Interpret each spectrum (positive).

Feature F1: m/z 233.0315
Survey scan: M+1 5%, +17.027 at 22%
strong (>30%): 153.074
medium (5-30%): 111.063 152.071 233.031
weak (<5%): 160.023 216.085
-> Composition C8H10NO5S+; not identified further. The selected precursor is its M+1 isotope peak. Retention time: 105 s. CE 30.

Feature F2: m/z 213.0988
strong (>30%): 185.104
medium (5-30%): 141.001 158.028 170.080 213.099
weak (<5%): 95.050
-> Mass differences fit CO to 185.104. Retention time: 105 s. CE 30.

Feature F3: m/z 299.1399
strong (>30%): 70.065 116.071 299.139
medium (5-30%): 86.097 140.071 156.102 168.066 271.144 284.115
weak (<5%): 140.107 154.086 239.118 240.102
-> Ion C17H19N2O3+, likely [M+H]+ of C17H18N2O3; structure open. Confidence 0.72. The spectrum may be mixed. Retention time: 106 s. CE 30.
Annotated peaks: m/z 70.065 C4H8N+; m/z 86.097 C5H12N+; m/z 116.071 C5H10NO2+; m/z 140.071 C7H10NO2+; m/z 156.102 C8H14NO2+; m/z 168.066 C8H10NO3+; m/z 271.144 C16H19N2O2+; m/z 299.139 C17H19N2O3+ (precursor)

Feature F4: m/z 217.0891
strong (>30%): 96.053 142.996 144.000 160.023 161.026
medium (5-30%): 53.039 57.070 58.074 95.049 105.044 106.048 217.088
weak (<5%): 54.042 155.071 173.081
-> Probably not a sample metabolite as such: magnesium adduct ion, MgC4H16N3O4Na+. Confidence 0.55. Retention time: 106 s. CE 30.

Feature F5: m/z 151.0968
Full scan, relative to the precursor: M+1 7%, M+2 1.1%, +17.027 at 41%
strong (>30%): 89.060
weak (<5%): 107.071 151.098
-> Likely Triethylene glycol, OCCOCCOCCO (C6H14O4, [M+H]+). Confidence 0.81. Retention time: 107 s. CE 30.
Possible structures for C6H14O4 [M+H]+ (probability): Triethylene glycol, OCCOCCOCCO, p=81%; none of these, p=19%
Annotated peaks: m/z 89.060 C4H9O2+ from *CCOCCO; m/z 107.071 C4H11O3+; m/z 151.098 C6H15O4+ (precursor)

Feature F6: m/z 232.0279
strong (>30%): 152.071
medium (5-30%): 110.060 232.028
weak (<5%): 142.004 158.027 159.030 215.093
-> Likely Paracetamol sulfate, CC(=O)Nc1ccc(OS(=O)(=O)O)cc1 (C8H9NO5S, [M+H]+). Confidence 0.86. The spectrum may be mixed. Retention time: 107 s. CE 30.
Possible structures for C8H9NO5S [M+H]+ (probability): Paracetamol sulfate, CC(=O)Nc1ccc(OS(=O)(=O)O)cc1, p=86%; none of these, p=14%
Annotated peaks: m/z 110.060 C6H8NO+; m/z 152.071 C8H10NO2+ from *Oc1ccc(NC(C)=O)cc1; m/z 232.028 C8H10NO5S+ (precursor)

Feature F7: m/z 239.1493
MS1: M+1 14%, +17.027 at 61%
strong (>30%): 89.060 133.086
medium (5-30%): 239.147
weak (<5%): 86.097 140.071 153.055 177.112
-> Likely pentaethylene glycol, OCCOCCOCCOCCOCCO (C10H22O6, [M+H]+). Confidence 0.89. Retention time: 109 s. CE 30.
Possible structures for C10H22O6 [M+H]+ (probability): pentaethylene glycol, OCCOCCOCCOCCOCCO, p=89%; none of these, p=11%
Annotated peaks: m/z 89.060 C4H9O2+ from *CCOCCO; m/z 133.086 C6H13O3+ from *CCOCCOCCO; m/z 177.112 C8H17O4+ from *CCOCCOCCOCCO; m/z 239.147 C10H23O6+ (precursor)

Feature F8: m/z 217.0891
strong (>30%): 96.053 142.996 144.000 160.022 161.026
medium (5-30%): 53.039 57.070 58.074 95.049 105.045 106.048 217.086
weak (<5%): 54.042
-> Probably not a sample metabolite as such: magnesium adduct ion, MgC4H16N3O4Na+. Confidence 0.55. Retention time: 110 s. CE 30.

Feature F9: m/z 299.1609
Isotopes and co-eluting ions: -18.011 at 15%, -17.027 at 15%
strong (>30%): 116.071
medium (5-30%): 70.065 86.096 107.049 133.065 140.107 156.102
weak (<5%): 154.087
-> [M+H]+ of C14H22N2O5; a weak lead is CCC(C)C(NC(=O)C1CO1)C(=O)N1CCCC1C(=O)O or something close to it. Confidence 0.51. Retention time: 110 s. CE 30.
Possible structures for C14H22N2O5 [M+H]+ (probability): CCC(C)C(NC(=O)C1CO1)C(=O)N1CCCC1C(=O)O, p=16%; CCC(C)C(NC(=O)C(C)=O)C(=O)N1CCCC1C(=O)O (in silico), p=3%; none of these, p=81%
Annotated peaks: m/z 70.065 C4H8N+; m/z 86.096 C5H12N+; m/z 107.049 C7H7O+; m/z 116.071 C5H10NO2+; m/z 133.065 C9H9O+; m/z 140.107 C8H14NO+; m/z 154.087 C8H12NO2+; m/z 156.102 C8H14NO2+

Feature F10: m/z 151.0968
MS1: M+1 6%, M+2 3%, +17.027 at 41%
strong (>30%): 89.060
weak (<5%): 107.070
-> Likely Triethylene glycol, OCCOCCOCCO (C6H14O4, [M+H]+). Class: Organooxygen compounds. Confidence 0.81. Retention time: 110 s. CE 30.
Possible structures for C6H14O4 [M+H]+ (probability): Triethylene glycol, OCCOCCOCCO, p=81%; none of these, p=19%
Annotated peaks: m/z 89.060 C4H9O2+ from *CCOCCO; m/z 107.070 C4H11O3+

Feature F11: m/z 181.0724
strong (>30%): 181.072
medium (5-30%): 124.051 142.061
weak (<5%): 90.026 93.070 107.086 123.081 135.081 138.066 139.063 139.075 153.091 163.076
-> Tentatively Theophylline, Cn1c(=O)c2[nH]cnc2n(C)c1=O (C7H8N4O2, [M+H]+). Confidence 0.52. Retention time: 110 s. CE 30.
Possible structures for C7H8N4O2 [M+H]+ (probability): Theophylline, Cn1c(=O)c2[nH]cnc2n(C)c1=O, p=52%; Paraxanthine, Cn1c(O)nc2ncn(C)c2c1=O, p=18%; 1,9-dimethyl-3H-purine-2,6-dione, Cn1c(=O)[nH]c2c(ncn2C)c1=O, p=5%; 1,9-dimethyl-7H-purine-6,8-dione, Cn1cnc2c([nH]c(=O)n2C)c1=O, p=5%; 3,5-dimethyl-6H-imidazo[4,5-d]pyridazine-4,7-dione, Cn1[nH]c(=O)c2ncn(C)c2c1=O, p=3%; none of these, p=17%
Annotated peaks: m/z 124.051 C5H6N3O+; m/z 138.066 C6H8N3O+; m/z 139.075 C6H9N3O+•; m/z 142.061 C5H8N3O2+; m/z 181.072 C7H9N4O2+ (precursor)

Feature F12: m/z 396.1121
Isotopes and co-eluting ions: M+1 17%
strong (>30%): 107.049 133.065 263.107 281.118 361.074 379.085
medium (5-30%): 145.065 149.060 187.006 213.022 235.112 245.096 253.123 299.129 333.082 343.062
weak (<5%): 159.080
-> [M+NH4]+ of C18H18O7S; a weak lead is Enterolactone 3''-sulfate, O=C1OCC(Cc2cccc(OS(=O)(=O)O)c2)C1Cc1cccc(O)c1 or something close to it. Class: Furanoid lignans. Confidence 0.53. Retention time: 111 s. CE 30.
Possible structures for C18H18O7S [M+NH4]+ (probability): Enterolactone 3'-sulfate, O=C1OCC(Cc2cccc(O)c2)C1Cc1cccc(OS(=O)(=O)O)c1, p=30%; Enterolactone 3''-sulfate, O=C1OCC(Cc2cccc(OS(=O)(=O)O)c2)C1Cc1cccc(O)c1, p=26%; none of these, p=44%
Annotated peaks: m/z 107.049 C7H7O+; m/z 133.065 C9H9O+; m/z 145.065 C10H9O+; m/z 149.060 C9H9O2+; m/z 187.006 C7H7O4S+; m/z 213.022 C9H9O4S+; m/z 235.112 C17H15O+; m/z 253.123 C17H17O2+; m/z 299.129 C18H19O4+; m/z 361.074 C18H17O6S+; m/z 379.085 C18H19O7S+

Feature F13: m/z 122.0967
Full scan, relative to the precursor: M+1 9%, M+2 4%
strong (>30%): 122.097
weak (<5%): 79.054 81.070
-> Composition C8H12N+; not identified further. A better scan would help confirm this. Confidence 0.98. Retention time: 112 s. CE 30.
Annotated peaks: m/z 79.054 C6H7+; m/z 81.070 C6H9+; m/z 122.097 C8H12N+ (precursor)

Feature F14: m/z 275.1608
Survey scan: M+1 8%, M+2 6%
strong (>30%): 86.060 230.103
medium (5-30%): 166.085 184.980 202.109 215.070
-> Ion formula probably C12H23N2O5+. Confidence 0.69. Retention time: 112 s. CE 30.
Annotated peaks: m/z 86.060 C4H8NO+; m/z 202.109 C9H16NO4+; m/z 230.103 C10H16NO5+

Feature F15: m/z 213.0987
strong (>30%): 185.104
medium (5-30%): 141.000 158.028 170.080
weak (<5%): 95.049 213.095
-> Mass differences fit CO to 185.104. Retention time: 113 s. CE 30.

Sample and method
Source: Homo sapiens
MS platform: Thermo Q Exactive Plus Orbitrap
Time: time point 13
Method: HILIC, positive mode
Material: jejunum lumen supernatant
Sample metadata: factor: Time point 13
Project: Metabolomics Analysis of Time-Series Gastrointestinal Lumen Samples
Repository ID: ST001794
